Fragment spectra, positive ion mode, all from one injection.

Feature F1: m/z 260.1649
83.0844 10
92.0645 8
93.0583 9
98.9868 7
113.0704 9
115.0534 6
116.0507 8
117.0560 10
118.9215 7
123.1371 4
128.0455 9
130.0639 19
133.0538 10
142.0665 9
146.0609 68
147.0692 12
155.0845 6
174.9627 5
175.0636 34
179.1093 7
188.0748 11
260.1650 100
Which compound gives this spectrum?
[M+H]+ of C16H21NO2; best candidate, uncertain: 2-heptyl-3-hydroxy-4(1H)-Quinolone, CCCCCCCc1nc2ccccc2c(O)c1O. Retention 17.5 min.

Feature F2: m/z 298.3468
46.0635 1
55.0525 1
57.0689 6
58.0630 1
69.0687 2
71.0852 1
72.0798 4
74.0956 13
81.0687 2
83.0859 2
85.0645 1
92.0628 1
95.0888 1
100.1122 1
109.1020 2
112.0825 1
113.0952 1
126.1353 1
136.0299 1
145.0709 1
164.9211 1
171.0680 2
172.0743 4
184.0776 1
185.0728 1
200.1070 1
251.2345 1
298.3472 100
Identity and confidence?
Ion formula C20H44N+; adduct and structure open. Retention 17.4 min.

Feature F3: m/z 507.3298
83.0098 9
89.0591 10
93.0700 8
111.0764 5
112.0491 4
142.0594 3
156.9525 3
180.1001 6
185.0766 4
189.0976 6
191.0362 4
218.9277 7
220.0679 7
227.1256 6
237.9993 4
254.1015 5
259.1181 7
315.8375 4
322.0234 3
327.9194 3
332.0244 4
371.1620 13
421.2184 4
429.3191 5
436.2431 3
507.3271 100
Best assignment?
Low-mass fragments fit 93.0700 C7H9+, 89.0591 C4H9O2+. Formula: undetermined. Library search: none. Retention 17.3 min.

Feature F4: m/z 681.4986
81.0178 44 CH5O4+
94.0267 8 C3H5NNaO+
150.0896 13 C7H13NNaO+
164.1044 3
165.1128 100 C7H17O4+
166.1190 4
193.1087 8
194.1155 59 C9H17NNaO2+
195.1194 7
210.1112 10 C9H17NNaO3+
306.2416 4 C17H33NNaO2+
352.2451 5 C18H35NNaO4+
What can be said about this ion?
Ion formula probably C36H70N2NaO8+. This ion alone may not settle the call. Confidence 0.66. Retention 17.8 min.

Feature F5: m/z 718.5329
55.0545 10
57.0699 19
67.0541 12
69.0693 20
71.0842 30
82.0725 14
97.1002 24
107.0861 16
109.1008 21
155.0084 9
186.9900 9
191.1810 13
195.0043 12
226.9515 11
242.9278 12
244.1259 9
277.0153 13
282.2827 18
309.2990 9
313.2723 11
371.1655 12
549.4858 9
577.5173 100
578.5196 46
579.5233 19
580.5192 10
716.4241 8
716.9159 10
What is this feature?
Low-mass fragments fit 109.1008 C8H13+, 107.0861 C8H11+, 69.0693 C5H9+, 67.0541 C5H7+, 57.0699 C4H9+, 55.0545 C4H7+. Formula: undetermined. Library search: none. Retention 17.6 min.

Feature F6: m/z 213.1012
55.0531 6
56.9639 5
70.0649 6 C4H8N+
114.0458 5 C9H6+•
118.0666 6
120.0820 6
121.0416 9
127.0330 7
129.0601 3
140.9165 5
144.0690 5 C9H8N2+•
155.0608 8 C10H7N2+
156.0638 4
158.9979 5
167.1240 6
169.0756 43 C11H9N2+
170.0788 9
171.0898 6
180.0566 4
198.0795 35 C12H10N2O+•
199.0840 5
199.8337 6
213.1018 100 precursor
What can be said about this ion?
[M+H]+ of C13H12N2O, probably Harmine, COc1ccc2c(c1)[nH]c1c(C)nccc12. A better scan would help confirm this. Confidence 0.78. Retention 17.5 min.
Chance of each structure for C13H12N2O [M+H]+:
Harmine, COc1ccc2c(c1)[nH]c1c(C)nccc12: 78%
none of these: 22%

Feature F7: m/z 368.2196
58.0725 10
81.0170 8
96.9930 100 C4HO3+
98.9912 17
102.0765 6
106.0534 11
110.0033 9
118.0862 9 C5H12NO2+
139.0365 5 C5H8NaO3+
139.0736 4
152.0483 5 C9H7NNa+
159.0300 8
163.0332 6
166.0623 21 C10H9NNa+
174.9938 6
181.0872 20 C10H13O3+
185.9842 6
193.1587 7 C13H21O+
208.1672 7 C11H23NNaO+
210.0872 4
217.1323 4
238.9992 6
287.8966 5
302.2679 5
325.0649 5
Which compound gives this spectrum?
Ion formula probably C21H31NNaO3+. This ion alone may not settle the call. Confidence 0.53. Retention 17.9 min.

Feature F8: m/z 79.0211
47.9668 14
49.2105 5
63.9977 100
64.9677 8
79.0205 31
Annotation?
Tentatively Dimethyl sulfoxide, C[S+](C)[O-] or a related isomer (C2H6OS, [M+H]+). Confidence 0.53. Retention 17.7 min.
Chance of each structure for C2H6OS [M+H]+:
Dimethyl sulfoxide, C[S+](C)[O-]: 43%
2-Mercaptoethanol, OCCS: 12%
none of these: 45%

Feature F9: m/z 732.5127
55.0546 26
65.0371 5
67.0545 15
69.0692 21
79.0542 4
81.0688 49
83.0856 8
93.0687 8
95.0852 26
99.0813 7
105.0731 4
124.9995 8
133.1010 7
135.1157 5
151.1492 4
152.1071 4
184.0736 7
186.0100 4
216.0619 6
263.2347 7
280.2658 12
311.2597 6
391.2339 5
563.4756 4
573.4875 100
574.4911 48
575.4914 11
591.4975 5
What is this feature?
Low-mass fragments fit 133.1010 C10H13+, 99.0813 C6H11O+, 95.0852 C7H11+, 83.0856 C6H11+, 69.0692 C5H9+, 67.0545 C5H7+, 55.0546 C4H7+. Formula: undetermined. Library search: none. Retention 17.5 min.

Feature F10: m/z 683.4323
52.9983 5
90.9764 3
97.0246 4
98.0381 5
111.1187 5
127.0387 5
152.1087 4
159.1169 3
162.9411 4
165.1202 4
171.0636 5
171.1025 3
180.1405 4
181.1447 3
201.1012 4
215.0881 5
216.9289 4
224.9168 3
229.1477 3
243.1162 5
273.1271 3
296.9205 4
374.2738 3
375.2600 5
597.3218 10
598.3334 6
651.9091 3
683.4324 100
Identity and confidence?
Low-mass fragments fit 171.1025 C9H15O3+, 159.1169 C12H15+. Formula: undetermined. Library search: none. Retention 17.3 min.

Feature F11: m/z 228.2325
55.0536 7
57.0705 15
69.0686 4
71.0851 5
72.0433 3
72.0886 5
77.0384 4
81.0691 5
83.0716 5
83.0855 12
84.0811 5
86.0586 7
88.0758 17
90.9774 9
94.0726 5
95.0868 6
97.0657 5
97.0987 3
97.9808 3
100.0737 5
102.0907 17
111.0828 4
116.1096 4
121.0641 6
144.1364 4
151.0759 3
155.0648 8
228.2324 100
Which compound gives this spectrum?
Tentatively Tetradecanamide, CCCCCCCCCCCCCC(N)=O or a related isomer (C14H29NO, [M+H]+). Retention 17.4 min.

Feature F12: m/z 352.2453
81.0181 100 CH5O4+
82.0212 5
94.0261 36 C3H5NNaO+
95.0320 3
108.0421 15 C4H7NNaO+
122.0582 8 C5H9NNaO+
136.0740 10 C6H11NNaO+
150.0898 17 C7H13NNaO+
165.1130 20 C7H17O4+
194.1151 72 C9H17NNaO2+
195.1196 5
210.1107 12 C9H17NNaO3+
What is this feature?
C18H35NNaO4+; most likely C18H35NO4 as [M+Na]+. No structure assigned. Confidence 0.77. Retention 17.6 min.
Chance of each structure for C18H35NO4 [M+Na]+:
CCCCCCCCC1OOC(CCCCCCCC(N)=O)O1 (in silico): 19%
none of these: 81%

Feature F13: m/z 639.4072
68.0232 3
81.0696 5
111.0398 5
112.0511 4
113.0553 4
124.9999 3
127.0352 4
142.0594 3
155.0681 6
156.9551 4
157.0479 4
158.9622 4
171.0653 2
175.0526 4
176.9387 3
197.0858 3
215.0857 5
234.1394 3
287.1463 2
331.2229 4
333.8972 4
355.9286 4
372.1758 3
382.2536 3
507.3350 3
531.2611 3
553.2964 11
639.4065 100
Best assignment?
Ion formula probably C33H60NaO10+. A better scan would help confirm this. Retention 17.4 min.

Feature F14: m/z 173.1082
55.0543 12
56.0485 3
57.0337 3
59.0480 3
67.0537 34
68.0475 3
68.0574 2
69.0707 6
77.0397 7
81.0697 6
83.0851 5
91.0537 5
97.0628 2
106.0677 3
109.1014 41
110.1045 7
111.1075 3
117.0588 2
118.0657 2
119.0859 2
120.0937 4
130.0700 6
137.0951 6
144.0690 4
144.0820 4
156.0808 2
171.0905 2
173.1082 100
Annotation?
Ion formula C11H13N2+; adduct and structure open. Retention 18.0 min.

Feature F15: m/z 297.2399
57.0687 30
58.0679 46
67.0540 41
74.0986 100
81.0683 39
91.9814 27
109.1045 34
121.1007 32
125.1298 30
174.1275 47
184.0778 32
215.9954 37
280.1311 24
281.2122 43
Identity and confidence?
Low-mass fragments fit 67.0540 C5H7+. Formula: undetermined. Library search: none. Retention 18.0 min.

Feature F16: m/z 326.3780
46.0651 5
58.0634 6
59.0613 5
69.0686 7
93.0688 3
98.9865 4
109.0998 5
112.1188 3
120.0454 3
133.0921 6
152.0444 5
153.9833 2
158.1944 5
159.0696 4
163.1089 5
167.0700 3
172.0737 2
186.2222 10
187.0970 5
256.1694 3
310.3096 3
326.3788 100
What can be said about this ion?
Ion formula C22H48N+; adduct and structure open. Retention 17.6 min.

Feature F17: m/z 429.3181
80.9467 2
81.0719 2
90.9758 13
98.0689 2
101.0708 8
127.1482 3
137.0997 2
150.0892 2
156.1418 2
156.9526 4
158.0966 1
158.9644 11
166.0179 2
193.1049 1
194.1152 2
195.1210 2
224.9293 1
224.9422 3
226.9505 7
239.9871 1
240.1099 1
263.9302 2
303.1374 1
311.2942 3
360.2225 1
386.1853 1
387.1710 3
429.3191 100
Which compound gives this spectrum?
Low-mass fragments fit 158.0966 C11H12N+, 127.1482 C9H19+, 101.0708 C4H9N2O+. Formula: undetermined. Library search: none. Retention 18.0 min.

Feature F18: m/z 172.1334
55.0536 35 C4H7+
57.0338 5 C3H5O+
65.0371 8
67.0534 84 C5H7+
68.0489 5 C4H6N+
69.0695 11 C5H9+
70.0646 11 C4H8N+
77.0382 14 C6H5+
79.0557 6
81.0706 15 C6H9+
83.0498 4 C5H7O+
83.0859 13 C6H11+
85.0629 10
93.0697 9 C7H9+
95.0521 6
95.0868 15
96.0867 5
103.0554 4
106.0468 5
106.0744 4
109.1015 100 C8H13+
110.1053 5
111.0448 5
111.0797 6 C7H11O+
119.0841 6
130.0647 11
131.0604 7
144.0670 10
Best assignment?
C9H18NO2+; most likely C9H17NO2 as [M+H]+. No structure assigned. A better scan would help confirm this. Confidence 0.81. Retention 17.8 min.
Chance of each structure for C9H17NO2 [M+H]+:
9-oxononanamide, NC(=O)CCCCCCCC=O: 19%
none of these: 81%

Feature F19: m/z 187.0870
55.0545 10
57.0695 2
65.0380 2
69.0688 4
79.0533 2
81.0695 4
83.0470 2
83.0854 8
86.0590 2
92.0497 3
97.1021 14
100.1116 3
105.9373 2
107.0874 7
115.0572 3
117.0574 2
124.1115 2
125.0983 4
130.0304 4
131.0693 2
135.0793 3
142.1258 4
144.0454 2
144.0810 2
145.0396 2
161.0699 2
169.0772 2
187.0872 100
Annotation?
Ion formula probably C11H11N2O+. A better scan would help confirm this. Retention 17.9 min.

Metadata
Organism or sample type: Pseudomonas aeruginosa
Acquired on: timsTOF Pro
Study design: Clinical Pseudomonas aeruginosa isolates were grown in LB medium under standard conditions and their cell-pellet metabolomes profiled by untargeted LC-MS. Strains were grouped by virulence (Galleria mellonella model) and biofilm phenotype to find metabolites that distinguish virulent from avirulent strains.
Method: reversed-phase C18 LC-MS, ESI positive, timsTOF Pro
Extract: methanol
Medium: LB medium
Material: bacterial cell pellet
Time: grown to OD600 about 2
Strain: isolate F1864
Project: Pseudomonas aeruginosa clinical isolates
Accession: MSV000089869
